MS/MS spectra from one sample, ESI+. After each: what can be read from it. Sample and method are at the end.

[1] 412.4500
{"x": [282.313, 284.330, 338.376, 339.384, 356.387, 357.390, 392.432, 410.435], "ab": [0.07, 0.05, 0.11, 0.07, 1.00, 0.28, 0.04, 0.44], "assignment": ["", "C19H42N+ (C8H16O lost)", "C23H48N+ (C4H10O lost)", "", "C23H50NO+ (C4H8 lost)", "", "", ""]}
The ion is C27H58NO+. A better scan would help confirm this. Estimated probability 0.94. RT = 643 s

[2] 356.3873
{"x": [282.313, 300.326, 301.329, 354.408], "ab": [0.07, 1.00, 0.22, 0.52], "assignment": ["", "C19H42NO+ (C4H8 lost)", "", ""]}
Best ion formula, uncertain: C23H50NO+. May be an in-source fragment. Estimated probability 0.71. RT = 655 s

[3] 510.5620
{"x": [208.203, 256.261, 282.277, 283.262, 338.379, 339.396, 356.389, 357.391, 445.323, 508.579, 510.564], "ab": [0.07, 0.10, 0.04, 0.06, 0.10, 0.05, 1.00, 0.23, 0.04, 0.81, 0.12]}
Best ion formula, uncertain: C34H72NO+. A better scan would help confirm this. RT = 651 s

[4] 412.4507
{"x": [282.314, 283.328, 284.330, 285.337, 300.326, 338.380, 339.391, 340.395, 356.388, 357.394, 410.471], "ab": [0.11, 0.06, 0.20, 0.07, 0.21, 0.21, 0.07, 0.11, 1.00, 0.21, 0.44], "assignment": ["", "", "C19H42N+ (C8H16O lost)", "", "C19H42NO+ (C8H16 lost)", "C23H48N+ (C4H10O lost)", "", "C23H50N+ (C4H8O lost)", "C23H50NO+ (C4H8 lost)", "", ""]}
The ion is C27H58NO+. A better scan would help confirm this. Estimated probability 0.94. RT = 635 s

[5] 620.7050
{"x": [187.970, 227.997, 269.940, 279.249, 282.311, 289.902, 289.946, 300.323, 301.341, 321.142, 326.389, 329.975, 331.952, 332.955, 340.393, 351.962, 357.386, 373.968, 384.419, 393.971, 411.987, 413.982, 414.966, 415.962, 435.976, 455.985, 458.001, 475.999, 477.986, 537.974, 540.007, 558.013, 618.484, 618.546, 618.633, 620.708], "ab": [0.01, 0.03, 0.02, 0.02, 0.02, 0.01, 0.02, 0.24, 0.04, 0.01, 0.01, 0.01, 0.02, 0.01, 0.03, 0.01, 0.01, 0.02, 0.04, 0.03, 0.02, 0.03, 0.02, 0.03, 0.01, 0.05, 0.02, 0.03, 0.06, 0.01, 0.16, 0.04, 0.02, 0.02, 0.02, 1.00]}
Reads as inorganic or metal-containing ion. A better scan would help confirm this. Estimated probability 0.78. RT = 639 s

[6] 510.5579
{"x": [256.260, 283.261, 284.335, 338.377, 339.375, 356.387, 357.386, 508.581], "ab": [0.07, 0.10, 0.05, 0.07, 0.06, 1.00, 0.29, 0.36], "assignment": ["", "", "", "C23H48N+ (C11H24O lost)", "", "C23H50NO+ (C11H22 lost)", "", ""]}
Best ion formula, uncertain: C34H72NO+. A better scan would help confirm this. Estimated probability 0.88. RT = 641 s

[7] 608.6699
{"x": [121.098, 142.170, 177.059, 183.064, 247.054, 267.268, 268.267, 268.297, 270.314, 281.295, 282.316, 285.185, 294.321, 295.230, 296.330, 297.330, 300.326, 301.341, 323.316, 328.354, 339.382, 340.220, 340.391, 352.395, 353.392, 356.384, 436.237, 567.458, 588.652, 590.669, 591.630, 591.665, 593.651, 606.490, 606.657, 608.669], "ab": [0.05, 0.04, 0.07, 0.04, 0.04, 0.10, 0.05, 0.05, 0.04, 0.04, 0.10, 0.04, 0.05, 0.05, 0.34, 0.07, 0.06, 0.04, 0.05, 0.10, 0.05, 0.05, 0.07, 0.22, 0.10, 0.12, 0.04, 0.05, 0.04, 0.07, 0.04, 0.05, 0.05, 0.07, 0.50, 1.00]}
Best ion formula, uncertain: C41H86NO+. RT = 657 s

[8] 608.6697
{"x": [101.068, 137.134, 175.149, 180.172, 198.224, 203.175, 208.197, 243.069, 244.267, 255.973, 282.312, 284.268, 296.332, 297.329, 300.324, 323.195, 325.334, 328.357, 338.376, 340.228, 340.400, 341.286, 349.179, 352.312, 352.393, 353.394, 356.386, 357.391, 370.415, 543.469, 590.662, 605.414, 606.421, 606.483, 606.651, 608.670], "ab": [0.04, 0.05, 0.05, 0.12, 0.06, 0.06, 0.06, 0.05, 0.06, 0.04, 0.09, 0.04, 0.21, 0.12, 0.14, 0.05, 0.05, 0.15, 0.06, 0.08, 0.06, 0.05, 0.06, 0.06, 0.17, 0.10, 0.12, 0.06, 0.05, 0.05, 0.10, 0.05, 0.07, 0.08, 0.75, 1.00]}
Best ion formula, uncertain: C41H86NO+. RT = 656 s

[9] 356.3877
{"x": [282.315, 300.325, 301.328, 354.409], "ab": [0.12, 1.00, 0.21, 0.34], "assignment": ["C19H40N+ (C4H10O lost)", "C19H42NO+ (C4H8 lost)", "", ""]}
Best ion formula, uncertain: C23H50NO+. May be an in-source fragment. Estimated probability 0.75. RT = 656 s

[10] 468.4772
{"x": [109.101, 128.111, 139.116, 149.058, 198.218, 212.033, 212.241, 242.045, 267.275, 272.301, 280.294, 282.286, 282.318, 296.295, 297.294, 312.325, 314.305, 315.310, 466.528], "ab": [0.08, 0.06, 0.09, 0.06, 0.07, 0.05, 0.08, 0.06, 0.10, 0.06, 0.08, 0.06, 0.09, 1.00, 0.27, 0.07, 0.70, 0.05, 0.69], "assignment": ["C8H13+", "", "", "", "", "", "", "", "", "", "", "", "", "C19H38NO+ (C11H24O lost)", "", "C20H42NO+ (C10H20O lost)", "C19H40NO2+ (C11H22 lost)", "", ""]}
Best ion formula, uncertain: C30H62NO2+. Estimated probability 0.75. RT = 654 s

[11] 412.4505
{"x": [284.332, 300.325, 338.376, 356.388, 357.392, 410.469], "ab": [0.05, 0.11, 0.12, 1.00, 0.27, 0.26], "assignment": ["C19H42N+ (C8H16O lost)", "C19H42NO+ (C8H16 lost)", "", "C23H50NO+ (C4H8 lost)", "", ""]}
The ion is C27H58NO+. A better scan would help confirm this. Estimated probability 0.94. RT = 644 s

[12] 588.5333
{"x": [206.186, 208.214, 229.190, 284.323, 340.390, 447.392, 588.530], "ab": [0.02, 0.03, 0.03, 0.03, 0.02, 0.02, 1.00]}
The ion is C36H71NNaO3+. This ion alone may not settle the call. RT = 634 s

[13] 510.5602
{"x": [208.203, 256.261, 283.262, 338.379, 356.388, 357.391, 358.391, 508.579], "ab": [0.06, 0.09, 0.06, 0.10, 1.00, 0.18, 0.06, 0.37], "assignment": ["", "", "", "C23H48N+ (C11H24O lost)", "C23H50NO+ (C11H22 lost)", "", "", ""]}
The ion is C34H72NO+. A better scan would help confirm this. Estimated probability 0.94. RT = 639 s

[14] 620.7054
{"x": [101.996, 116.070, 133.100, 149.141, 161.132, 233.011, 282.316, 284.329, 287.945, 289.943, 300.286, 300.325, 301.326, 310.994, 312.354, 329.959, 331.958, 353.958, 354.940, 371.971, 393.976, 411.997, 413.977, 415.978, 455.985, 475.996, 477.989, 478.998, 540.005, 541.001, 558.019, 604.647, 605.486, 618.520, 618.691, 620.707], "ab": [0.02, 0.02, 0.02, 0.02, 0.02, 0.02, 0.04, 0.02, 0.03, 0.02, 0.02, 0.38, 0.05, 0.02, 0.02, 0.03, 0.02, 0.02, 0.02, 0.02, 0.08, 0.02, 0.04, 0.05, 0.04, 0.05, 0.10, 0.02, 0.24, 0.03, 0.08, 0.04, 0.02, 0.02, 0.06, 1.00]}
Reads as inorganic or metal-containing ion. A better scan would help confirm this. Estimated probability 0.78. RT = 638 s

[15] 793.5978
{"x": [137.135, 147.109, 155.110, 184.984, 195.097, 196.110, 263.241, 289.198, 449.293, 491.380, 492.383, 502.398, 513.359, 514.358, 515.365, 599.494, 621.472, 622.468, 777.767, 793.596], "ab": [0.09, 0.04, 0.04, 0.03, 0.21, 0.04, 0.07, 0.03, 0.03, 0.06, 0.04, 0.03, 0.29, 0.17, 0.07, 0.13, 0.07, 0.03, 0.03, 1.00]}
Best ion formula, uncertain: C48H82NaO7+. A better scan would help confirm this. RT = 651 s

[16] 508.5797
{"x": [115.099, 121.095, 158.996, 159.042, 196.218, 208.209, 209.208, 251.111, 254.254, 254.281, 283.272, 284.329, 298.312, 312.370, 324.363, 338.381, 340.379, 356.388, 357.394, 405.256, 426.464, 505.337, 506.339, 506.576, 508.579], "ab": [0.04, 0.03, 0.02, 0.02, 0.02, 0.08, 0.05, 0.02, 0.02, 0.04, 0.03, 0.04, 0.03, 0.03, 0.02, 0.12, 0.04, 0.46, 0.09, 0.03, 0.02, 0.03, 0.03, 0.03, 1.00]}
Best ion formula, uncertain: C35H74N+. A better scan would help confirm this. RT = 654 s

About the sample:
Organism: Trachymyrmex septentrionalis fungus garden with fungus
Acquired on: maXis
Study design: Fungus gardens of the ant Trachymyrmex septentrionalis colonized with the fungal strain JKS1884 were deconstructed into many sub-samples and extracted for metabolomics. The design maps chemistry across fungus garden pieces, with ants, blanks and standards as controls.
Extract: dichloromethane-methanol 2:1
Material: fungus garden
Strain: JKS1884
Method: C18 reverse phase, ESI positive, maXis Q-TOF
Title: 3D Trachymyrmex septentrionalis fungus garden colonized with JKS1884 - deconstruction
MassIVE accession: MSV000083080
